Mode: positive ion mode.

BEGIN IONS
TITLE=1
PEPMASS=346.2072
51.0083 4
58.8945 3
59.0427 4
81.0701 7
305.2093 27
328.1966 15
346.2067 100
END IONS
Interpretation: Ion C19H30NaO4+, likely [M+Na]+ of C19H30O4; structure open. What was isolated is the M+1 isotope of that ion. RT = 7.1 min

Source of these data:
Source given for the study: environmental samples
Instrument: Q Exactive
Sample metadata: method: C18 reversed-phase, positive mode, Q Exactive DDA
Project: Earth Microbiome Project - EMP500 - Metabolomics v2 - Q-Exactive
Keywords: Earth Microbiome Project, Sequencing, Soil, Sediment, Animal, Water
MassIVE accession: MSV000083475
